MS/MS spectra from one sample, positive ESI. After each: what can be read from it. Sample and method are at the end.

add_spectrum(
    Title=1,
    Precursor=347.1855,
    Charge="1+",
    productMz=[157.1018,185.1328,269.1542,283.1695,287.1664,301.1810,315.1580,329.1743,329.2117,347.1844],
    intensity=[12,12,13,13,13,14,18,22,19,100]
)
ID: Likely formula C20H26O5 ([M+H]+, ion C20H27O5+). Confidence 0.84. Retention 525 s.
Annotated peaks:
m/z 157.1018 C12H13+
m/z 185.1328 C14H17+
m/z 269.1542 C18H21O2+ (C2H6O3 lost)
m/z 283.1695 C19H23O2+ (CH2O2 + H2O lost)
m/z 301.1810 C19H25O3+ (CH2O2 lost)
m/z 329.1743 C20H25O4+ (H2O lost)
m/z 347.1844 precursor

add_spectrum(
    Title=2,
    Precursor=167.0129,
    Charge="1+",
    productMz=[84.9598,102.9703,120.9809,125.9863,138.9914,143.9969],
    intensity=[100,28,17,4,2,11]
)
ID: Reads as inorganic or metal-containing ion. Confidence 0.80. Retention 533 s.

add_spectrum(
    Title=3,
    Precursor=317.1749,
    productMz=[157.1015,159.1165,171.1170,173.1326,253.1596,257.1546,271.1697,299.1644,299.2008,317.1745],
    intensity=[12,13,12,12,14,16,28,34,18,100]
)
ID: Likely formula C19H24O4 ([M+H]+, ion C19H25O4+). Confidence 0.73. Retention 534 s.
Annotated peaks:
m/z 157.1015 C12H13+
m/z 159.1165 C12H15+
m/z 171.1170 C13H15+
m/z 173.1326 C13H17+
m/z 253.1596 C18H21O+ (CH2O2 + H2O lost)
m/z 257.1546 C17H21O2+ (C2H4O2 lost)
m/z 271.1697 C18H23O2+ (CH2O2 lost)
m/z 299.1644 C19H23O3+ (H2O lost)
m/z 317.1745 precursor

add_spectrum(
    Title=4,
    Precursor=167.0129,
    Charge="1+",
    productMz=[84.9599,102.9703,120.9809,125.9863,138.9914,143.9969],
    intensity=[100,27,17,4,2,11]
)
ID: Reads as inorganic or metal-containing ion. Confidence 0.80. Retention 527 s.

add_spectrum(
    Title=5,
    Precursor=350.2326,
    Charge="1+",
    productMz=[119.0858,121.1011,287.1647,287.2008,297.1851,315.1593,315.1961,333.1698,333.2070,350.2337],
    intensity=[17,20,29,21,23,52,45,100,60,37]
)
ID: Likely formula C20H28O4 ([M+NH4]+, ion C20H32NO4+). Confidence 0.80. Retention 534 s.
Annotated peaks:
m/z 119.0858 C9H11+
m/z 121.1011 C9H13+
m/z 287.1647 C18H23O3+ (C2H9NO lost)
m/z 287.2008 C19H27O2+ (CH5NO2 lost)
m/z 297.1851 C20H25O2+ (2 H2O + NH3 lost)
m/z 315.1961 C20H27O3+ (H2O + NH3 lost)
m/z 333.2070 C20H29O4+ (NH3 lost)
m/z 350.2337 precursor

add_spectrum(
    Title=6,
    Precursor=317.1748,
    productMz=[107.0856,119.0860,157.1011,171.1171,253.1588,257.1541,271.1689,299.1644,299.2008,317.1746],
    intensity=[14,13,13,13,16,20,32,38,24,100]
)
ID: Likely formula C19H24O4 ([M+H]+, ion C19H25O4+). Confidence 0.74. Retention 527 s.
Annotated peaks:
m/z 107.0856 C8H11+
m/z 119.0860 C9H11+
m/z 157.1011 C12H13+
m/z 171.1171 C13H15+
m/z 253.1588 C18H21O+ (CH2O2 + H2O lost)
m/z 257.1541 C17H21O2+ (C2H4O2 lost)
m/z 271.1689 C18H23O2+ (CH2O2 lost)
m/z 299.1644 C19H23O3+ (H2O lost)
m/z 317.1746 precursor

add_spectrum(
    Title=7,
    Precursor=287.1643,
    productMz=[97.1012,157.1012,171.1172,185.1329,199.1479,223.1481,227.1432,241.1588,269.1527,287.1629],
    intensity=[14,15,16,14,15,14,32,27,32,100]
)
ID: Ion formula C18H23O3+; adduct and structure open. Confidence 1.00. Retention 524 s.
Annotated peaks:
m/z 97.1012 C7H13+
m/z 157.1012 C12H13+
m/z 171.1172 C13H15+
m/z 185.1329 C14H17+
m/z 199.1479 C15H19+ (C3H4O3 lost)
m/z 223.1481 C17H19+ (CH2O2 + H2O lost)
m/z 227.1432 C16H19O+ (C2H4O2 lost)
m/z 241.1588 C17H21O+ (CH2O2 lost)
m/z 287.1629 precursor

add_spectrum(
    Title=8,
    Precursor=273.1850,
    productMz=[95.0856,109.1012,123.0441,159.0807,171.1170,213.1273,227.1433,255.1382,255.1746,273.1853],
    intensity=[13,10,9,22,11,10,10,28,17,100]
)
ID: Ion formula C18H25O2+; adduct and structure open. Confidence 0.99. Retention 536 s.
Annotated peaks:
m/z 95.0856 C7H11+
m/z 109.1012 C8H13+
m/z 123.0441 C7H7O2+
m/z 159.0807 C11H11O+
m/z 171.1170 C13H15+
m/z 213.1273 C15H17O+ (C3H8O lost)
m/z 227.1433 C16H19O+ (C2H6O lost)
m/z 255.1746 C18H23O+ (H2O lost)
m/z 273.1853 precursor

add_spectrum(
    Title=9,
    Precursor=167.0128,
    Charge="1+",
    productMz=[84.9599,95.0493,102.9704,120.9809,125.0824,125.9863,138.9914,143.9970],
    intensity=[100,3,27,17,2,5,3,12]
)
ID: Reads as inorganic or metal-containing ion. Confidence 0.80. Retention 592 s.

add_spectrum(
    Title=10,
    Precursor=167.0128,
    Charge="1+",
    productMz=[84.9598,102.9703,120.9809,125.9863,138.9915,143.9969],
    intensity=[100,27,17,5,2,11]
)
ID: Reads as inorganic or metal-containing ion. Confidence 0.80. Retention 539 s.

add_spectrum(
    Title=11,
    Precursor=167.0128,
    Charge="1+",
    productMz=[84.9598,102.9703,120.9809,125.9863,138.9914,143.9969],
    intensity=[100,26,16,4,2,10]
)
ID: Reads as inorganic or metal-containing ion. Confidence 0.80. Retention 545 s.

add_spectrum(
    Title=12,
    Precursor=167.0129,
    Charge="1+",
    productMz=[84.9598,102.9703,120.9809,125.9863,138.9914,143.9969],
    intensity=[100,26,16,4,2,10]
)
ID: Reads as inorganic or metal-containing ion. Confidence 0.80. Retention 521 s.

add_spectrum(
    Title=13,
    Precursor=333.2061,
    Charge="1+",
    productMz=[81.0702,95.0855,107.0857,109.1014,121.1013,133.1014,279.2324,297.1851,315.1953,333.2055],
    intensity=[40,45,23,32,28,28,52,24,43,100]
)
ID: Ion formula C20H29O4+; adduct and structure open. Confidence 0.99. Retention 537 s.
Annotated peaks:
m/z 81.0702 C6H9+
m/z 95.0855 C7H11+
m/z 107.0857 C8H11+
m/z 109.1014 C8H13+
m/z 121.1013 C9H13+
m/z 133.1014 C10H13+
m/z 297.1851 C20H25O2+ (2 H2O lost)
m/z 315.1953 C20H27O3+ (H2O lost)
m/z 333.2055 precursor

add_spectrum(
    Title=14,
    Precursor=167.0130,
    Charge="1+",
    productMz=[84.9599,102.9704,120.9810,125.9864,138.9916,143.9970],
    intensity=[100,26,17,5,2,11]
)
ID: Reads as inorganic or metal-containing ion. Confidence 0.80. Retention 575 s.

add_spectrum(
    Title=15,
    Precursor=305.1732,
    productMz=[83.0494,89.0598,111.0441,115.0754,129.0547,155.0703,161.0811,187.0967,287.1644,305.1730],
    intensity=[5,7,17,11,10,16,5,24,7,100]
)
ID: Likely formula C16H26O4 ([M+Na]+, ion C16H26NaO4+). Another ion of the same compound would help confirm this. Confidence 0.75. Retention 559 s.
Annotated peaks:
m/z 83.0494 C5H7O+
m/z 111.0441 C6H7O2+
m/z 115.0754 C6H11O2+
m/z 129.0547 C6H9O3+
m/z 155.0703 C8H11O3+
m/z 161.0811 C7H13O4+
m/z 187.0967 C9H15O4+
m/z 305.1730 precursor

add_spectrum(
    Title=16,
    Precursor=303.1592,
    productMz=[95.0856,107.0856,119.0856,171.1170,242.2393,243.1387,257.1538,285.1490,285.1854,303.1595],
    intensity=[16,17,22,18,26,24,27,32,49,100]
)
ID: Ion formula C18H23O4+; adduct and structure open. Confidence 1.00. Retention 528 s.
Annotated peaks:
m/z 95.0856 C7H11+
m/z 107.0856 C8H11+
m/z 119.0856 C9H11+
m/z 171.1170 C13H15+
m/z 243.1387 C16H19O2+ (C2H4O2 lost)
m/z 257.1538 C17H21O2+ (CH2O2 lost)
m/z 285.1490 C18H21O3+ (H2O lost)
m/z 303.1595 precursor

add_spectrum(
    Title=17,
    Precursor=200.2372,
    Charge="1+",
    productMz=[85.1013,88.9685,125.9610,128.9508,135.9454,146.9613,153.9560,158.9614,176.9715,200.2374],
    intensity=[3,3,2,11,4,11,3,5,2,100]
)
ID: Best ion formula, uncertain: C13H30N+. This spectrum alone may not be enough to confirm it. Retention 554 s.

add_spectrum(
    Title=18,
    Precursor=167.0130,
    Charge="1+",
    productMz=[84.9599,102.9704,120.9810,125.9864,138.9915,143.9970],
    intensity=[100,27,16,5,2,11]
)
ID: Reads as inorganic or metal-containing ion. Confidence 0.80. Retention 570 s.

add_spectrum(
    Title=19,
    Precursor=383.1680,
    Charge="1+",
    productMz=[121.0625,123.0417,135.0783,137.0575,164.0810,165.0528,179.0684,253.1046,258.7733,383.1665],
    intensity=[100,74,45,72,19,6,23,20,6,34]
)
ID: Likely formula C17H28O8 ([M+Na]+, ion C17H28NaO8+). A better scan would help confirm this. Confidence 0.77. Retention 596 s.
Annotated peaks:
m/z 121.0625 C6H10NaO+
m/z 123.0417 C5H8NaO2+
m/z 135.0783 C7H12NaO+
m/z 137.0575 C6H10NaO2+
m/z 165.0528 C7H10NaO3+
m/z 179.0684 C8H12NaO3+
m/z 253.1046 C11H18NaO5+
m/z 383.1665 precursor

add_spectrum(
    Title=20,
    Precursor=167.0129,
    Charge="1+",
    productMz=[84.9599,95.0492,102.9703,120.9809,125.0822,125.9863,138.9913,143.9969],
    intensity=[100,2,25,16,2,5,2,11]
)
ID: Reads as inorganic or metal-containing ion. Confidence 0.80. Retention 597 s.

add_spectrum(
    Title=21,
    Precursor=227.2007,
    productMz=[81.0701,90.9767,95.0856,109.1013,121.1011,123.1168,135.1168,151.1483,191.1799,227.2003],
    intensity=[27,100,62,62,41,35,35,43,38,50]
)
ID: Likely formula C14H26O2 ([M+H]+, ion C14H27O2+). Confidence 0.96. Retention 600 s.
Annotated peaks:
m/z 81.0701 C6H9+
m/z 95.0856 C7H11+
m/z 109.1013 C8H13+
m/z 121.1011 C9H13+
m/z 123.1168 C9H15+
m/z 151.1483 C11H19+ (C3H8O2 lost)
m/z 191.1799 C14H23+ (2 H2O lost)
m/z 227.2003 precursor

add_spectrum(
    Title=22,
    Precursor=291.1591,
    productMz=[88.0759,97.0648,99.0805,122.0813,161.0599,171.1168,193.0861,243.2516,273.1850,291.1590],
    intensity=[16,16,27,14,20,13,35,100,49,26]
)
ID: Best ion formula, uncertain: C17H23O4+. Confidence 0.78. Retention 536 s.
Annotated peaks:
m/z 97.0648 C6H9O+
m/z 99.0805 C6H11O+
m/z 161.0599 C10H9O2+
m/z 171.1168 C13H15+
m/z 193.0861 C11H13O3+ (C6H10O lost)
m/z 291.1590 precursor

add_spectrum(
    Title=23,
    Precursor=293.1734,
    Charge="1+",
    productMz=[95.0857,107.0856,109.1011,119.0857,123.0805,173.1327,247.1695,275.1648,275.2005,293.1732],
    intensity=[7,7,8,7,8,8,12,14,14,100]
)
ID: Fragments with one fitting formula: 173.1327 C13H17+, 123.0805 C8H11O+, 119.0857 C9H11+, 109.1011 C8H13+, 107.0856 C8H11+, 95.0857 C7H11+. Formula: undetermined. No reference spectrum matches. Retention 559 s.

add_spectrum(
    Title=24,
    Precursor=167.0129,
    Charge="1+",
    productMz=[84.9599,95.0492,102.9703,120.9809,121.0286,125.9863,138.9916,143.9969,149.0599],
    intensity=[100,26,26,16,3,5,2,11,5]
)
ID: Reads as inorganic or metal-containing ion. Confidence 0.80. Retention 586 s.

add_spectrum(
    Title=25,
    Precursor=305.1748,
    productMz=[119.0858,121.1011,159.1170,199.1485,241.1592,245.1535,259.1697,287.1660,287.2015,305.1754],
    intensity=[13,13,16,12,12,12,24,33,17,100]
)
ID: Ion formula C18H25O4+; adduct and structure open. Confidence 1.00. Retention 540 s.
Annotated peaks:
m/z 119.0858 C9H11+
m/z 121.1011 C9H13+
m/z 159.1170 C12H15+
m/z 199.1485 C15H19+
m/z 241.1592 C17H21O+ (CH2O2 + H2O lost)
m/z 245.1535 C16H21O2+ (C2H4O2 lost)
m/z 259.1697 C17H23O2+ (CH2O2 lost)
m/z 305.1754 precursor

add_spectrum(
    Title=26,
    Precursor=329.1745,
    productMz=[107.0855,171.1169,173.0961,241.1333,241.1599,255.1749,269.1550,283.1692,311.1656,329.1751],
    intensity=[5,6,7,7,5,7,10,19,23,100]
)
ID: Ion formula C20H25O4+; adduct and structure open. Confidence 1.00. Retention 532 s.
Annotated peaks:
m/z 107.0855 C8H11+
m/z 171.1169 C13H15+
m/z 173.0961 C12H13O+
m/z 255.1749 C18H23O+ (C2H2O3 lost)
m/z 283.1692 C19H23O2+ (CH2O2 lost)
m/z 329.1751 precursor

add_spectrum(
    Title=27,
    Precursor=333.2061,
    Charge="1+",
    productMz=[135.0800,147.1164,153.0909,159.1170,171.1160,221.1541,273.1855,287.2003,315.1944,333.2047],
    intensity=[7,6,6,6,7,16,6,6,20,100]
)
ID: Ion formula C20H29O4+; adduct and structure open. Confidence 0.99. Retention 566 s.
Annotated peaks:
m/z 135.0800 C9H11O+
m/z 147.1164 C11H15+
m/z 153.0909 C9H13O2+
m/z 159.1170 C12H15+
m/z 171.1160 C13H15+
m/z 221.1541 C14H21O2+
m/z 273.1855 C18H25O2+ (C2H4O2 lost)
m/z 287.2003 C19H27O2+ (CH2O2 lost)
m/z 333.2047 precursor

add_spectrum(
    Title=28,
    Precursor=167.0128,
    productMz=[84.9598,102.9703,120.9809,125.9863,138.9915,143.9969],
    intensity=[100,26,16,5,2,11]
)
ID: Reads as inorganic or metal-containing ion. Confidence 0.80. Retention 551 s.

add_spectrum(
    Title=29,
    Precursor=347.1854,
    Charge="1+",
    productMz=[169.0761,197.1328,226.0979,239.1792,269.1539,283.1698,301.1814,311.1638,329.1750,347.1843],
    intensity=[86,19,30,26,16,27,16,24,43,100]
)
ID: Ion formula C20H27O5+; adduct and structure open. Confidence 0.98. Retention 533 s.
Annotated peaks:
m/z 197.1328 C15H17+
m/z 239.1792 C18H23+
m/z 269.1539 C18H21O2+ (C2H6O3 lost)
m/z 283.1698 C19H23O2+ (CH2O2 + H2O lost)
m/z 311.1638 C20H23O3+ (2 H2O lost)
m/z 329.1750 C20H25O4+ (H2O lost)
m/z 347.1843 precursor

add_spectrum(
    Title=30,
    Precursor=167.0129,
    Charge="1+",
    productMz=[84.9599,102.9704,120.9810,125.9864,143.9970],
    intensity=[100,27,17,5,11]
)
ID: Reads as inorganic or metal-containing ion. Confidence 0.80. Retention 565 s.

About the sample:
Source given for the study: environmental samples
MS platform: Q Exactive
Extract: solid phase extraction (PPL), methanol
Material: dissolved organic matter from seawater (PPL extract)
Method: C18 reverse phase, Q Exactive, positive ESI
Study: Lab ETNP 2017 and 2018
Accession: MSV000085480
